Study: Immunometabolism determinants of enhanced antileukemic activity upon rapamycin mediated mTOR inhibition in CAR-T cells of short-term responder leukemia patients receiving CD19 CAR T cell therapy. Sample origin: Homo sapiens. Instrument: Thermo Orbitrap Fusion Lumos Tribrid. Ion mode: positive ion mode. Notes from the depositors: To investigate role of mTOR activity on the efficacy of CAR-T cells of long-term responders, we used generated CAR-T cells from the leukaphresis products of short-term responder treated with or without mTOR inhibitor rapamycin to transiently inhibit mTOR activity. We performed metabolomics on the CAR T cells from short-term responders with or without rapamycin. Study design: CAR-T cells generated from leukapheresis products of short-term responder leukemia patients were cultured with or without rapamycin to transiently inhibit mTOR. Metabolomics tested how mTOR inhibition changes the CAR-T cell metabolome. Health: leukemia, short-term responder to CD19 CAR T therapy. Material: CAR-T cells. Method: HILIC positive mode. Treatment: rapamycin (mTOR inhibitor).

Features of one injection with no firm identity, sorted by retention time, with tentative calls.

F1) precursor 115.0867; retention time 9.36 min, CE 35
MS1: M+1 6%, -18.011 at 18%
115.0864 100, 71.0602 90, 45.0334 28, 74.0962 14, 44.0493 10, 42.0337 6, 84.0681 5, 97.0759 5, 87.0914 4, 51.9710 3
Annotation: [M+H]+ of C5H10N2O; best candidate, uncertain: 2-(4,5-dihydro-1H-imidazol-3-ium-3-yl)ethanol, OCC[N+]1=CNCC1. Confidence 0.50.
Structure candidates for C5H11N2O [M+H]+, most likely first: 2-(4,5-dihydro-1H-imidazol-3-ium-3-yl)ethanol, OCC[N+]1=CNCC1 0.50 | other 0.50
Assigned peaks: 115.0864 precursor | 97.0759 C5H9N2+ (loss of H2O) | 87.0914 C4H11N2+ (loss of CO) | 71.0602 C3H7N2+ (loss of C2H4O) | 45.0334 C2H5O+ (loss of C3H6N2) | 44.0493 C2H6N+ (loss of C3H5NO) | 42.0337 C2H4N+ (loss of C3H7NO)

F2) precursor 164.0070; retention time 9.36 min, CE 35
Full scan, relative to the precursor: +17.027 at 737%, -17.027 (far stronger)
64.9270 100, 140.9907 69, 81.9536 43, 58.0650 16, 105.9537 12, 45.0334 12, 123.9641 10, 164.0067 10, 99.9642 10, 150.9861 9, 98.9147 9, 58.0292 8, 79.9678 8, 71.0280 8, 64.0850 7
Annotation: Likely inorganic or metal-containing ion. Confidence 0.80.

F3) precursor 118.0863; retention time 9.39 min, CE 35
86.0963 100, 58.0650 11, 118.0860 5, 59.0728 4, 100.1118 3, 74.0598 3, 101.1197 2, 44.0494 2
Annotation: Ion formula C5H12NO2+; adduct and structure open. The spectrum may be mixed.

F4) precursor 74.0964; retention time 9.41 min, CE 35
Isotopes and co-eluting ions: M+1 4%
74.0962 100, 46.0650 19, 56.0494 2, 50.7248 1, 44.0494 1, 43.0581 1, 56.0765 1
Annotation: Ion formula C4H12N+; adduct and structure open. Class: Organonitrogen compounds. Possibly formed in the source. Confidence 1.00.
Assigned peaks: 74.0962 precursor | 46.0650 C2H8N+ (loss of C2H4) | 44.0494 C2H6N+ (loss of C2H6)

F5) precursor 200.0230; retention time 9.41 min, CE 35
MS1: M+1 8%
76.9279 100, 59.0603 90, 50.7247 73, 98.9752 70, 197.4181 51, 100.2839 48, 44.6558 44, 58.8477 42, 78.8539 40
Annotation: Likely inorganic or metal-containing ion. A better scan would help confirm this. Confidence 0.78.

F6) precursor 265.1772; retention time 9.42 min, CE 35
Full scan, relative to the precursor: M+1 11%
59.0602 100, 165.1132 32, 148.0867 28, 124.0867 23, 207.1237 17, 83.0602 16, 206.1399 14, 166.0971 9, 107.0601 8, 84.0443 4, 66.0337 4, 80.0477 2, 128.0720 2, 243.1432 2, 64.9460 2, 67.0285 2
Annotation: Tentative formulas, best first: C12H21N6O+ (score 0.66, explains 90%). The first would be C12H20N6O as [M+H]+. Assuming C12H21N6O+: fragments: 207.1237 C10H15N4O+, 206.1399 C10H16N5+, 166.0971 C8H12N3O+, 165.1132 C8H13N4+, 148.0867 C8H10N3+, 124.0867 C6H10N3+, 107.0601 C6H7N2+, 83.0602 C4H7N2+, 59.0602 C2H7N2+. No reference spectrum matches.

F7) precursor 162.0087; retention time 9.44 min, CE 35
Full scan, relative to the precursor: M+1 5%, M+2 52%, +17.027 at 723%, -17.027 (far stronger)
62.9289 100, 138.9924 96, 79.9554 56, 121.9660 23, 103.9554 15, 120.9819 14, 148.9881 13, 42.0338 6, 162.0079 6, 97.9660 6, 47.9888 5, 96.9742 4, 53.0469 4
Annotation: Likely inorganic or metal-containing ion. Confidence 0.80.

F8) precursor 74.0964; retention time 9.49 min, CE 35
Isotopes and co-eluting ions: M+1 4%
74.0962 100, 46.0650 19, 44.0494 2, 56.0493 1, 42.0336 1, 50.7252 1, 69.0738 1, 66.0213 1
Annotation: Ion formula C4H12N+; adduct and structure open. Possibly formed in the source. Confidence 1.00.
Assigned peaks: 74.0962 precursor | 46.0650 C2H8N+ (loss of C2H4) | 44.0494 C2H6N+ (loss of C2H6)

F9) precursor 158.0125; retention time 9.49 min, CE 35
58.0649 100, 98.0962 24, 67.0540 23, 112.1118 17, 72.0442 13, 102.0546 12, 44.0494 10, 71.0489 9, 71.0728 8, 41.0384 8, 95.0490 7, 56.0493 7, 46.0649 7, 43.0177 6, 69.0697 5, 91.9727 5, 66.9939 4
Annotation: Fragments with one fitting formula: 95.0490 C6H7O+, 43.0177 C2H3O+, 41.0384 C3H5+. Formula: undetermined. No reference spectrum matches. The spectrum may be mixed.

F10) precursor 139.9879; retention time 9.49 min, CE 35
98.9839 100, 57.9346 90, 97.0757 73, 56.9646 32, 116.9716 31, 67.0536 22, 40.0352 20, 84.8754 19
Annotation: Likely inorganic or metal-containing ion. Confidence 0.80. The spectrum may be mixed.

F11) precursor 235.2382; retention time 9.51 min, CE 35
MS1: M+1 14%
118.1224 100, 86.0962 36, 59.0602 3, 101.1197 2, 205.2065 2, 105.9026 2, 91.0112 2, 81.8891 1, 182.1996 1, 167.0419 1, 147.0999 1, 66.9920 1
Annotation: Best ion formula, uncertain: C12H31N2O2+. Confidence 0.58.
Assigned peaks: 118.1224 C6H16NO+ | 86.0962 C5H12N+

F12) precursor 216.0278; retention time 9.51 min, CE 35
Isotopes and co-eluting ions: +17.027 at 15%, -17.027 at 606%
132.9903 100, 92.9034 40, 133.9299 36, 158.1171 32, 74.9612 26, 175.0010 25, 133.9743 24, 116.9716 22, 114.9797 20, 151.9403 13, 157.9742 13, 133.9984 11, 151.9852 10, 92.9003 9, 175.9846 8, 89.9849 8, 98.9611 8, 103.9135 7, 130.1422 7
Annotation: Likely inorganic or metal-containing ion. Confidence 0.80.

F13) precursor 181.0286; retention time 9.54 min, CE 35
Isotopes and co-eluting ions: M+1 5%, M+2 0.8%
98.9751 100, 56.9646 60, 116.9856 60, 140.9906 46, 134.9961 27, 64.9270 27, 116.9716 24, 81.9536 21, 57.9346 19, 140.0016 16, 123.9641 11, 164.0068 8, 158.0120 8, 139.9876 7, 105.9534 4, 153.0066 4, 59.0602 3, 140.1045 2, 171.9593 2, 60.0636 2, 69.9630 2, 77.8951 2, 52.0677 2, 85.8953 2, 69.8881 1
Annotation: Likely inorganic or metal-containing ion. Confidence 0.80.

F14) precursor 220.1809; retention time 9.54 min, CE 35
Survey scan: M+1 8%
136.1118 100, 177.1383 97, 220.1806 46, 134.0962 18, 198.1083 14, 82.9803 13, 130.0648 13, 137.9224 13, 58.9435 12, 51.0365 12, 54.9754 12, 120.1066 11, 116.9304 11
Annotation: Best ion formula, uncertain: C13H22N3+. A better scan would help confirm this. Confidence 0.70.
Assigned peaks: 220.1806 precursor | 177.1383 C11H17N2+ (loss of C2H5N) | 136.1118 C9H14N+ (loss of C4H8N2) | 134.0962 C9H12N+ (loss of C4H10N2)

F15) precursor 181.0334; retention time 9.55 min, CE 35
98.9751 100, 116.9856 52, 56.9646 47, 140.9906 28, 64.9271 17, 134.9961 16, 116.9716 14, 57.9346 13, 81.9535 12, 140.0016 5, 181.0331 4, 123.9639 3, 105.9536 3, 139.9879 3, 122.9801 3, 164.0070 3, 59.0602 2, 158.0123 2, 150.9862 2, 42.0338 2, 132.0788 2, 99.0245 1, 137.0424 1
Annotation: Likely inorganic or metal-containing ion. Confidence 0.80. The spectrum may be mixed.
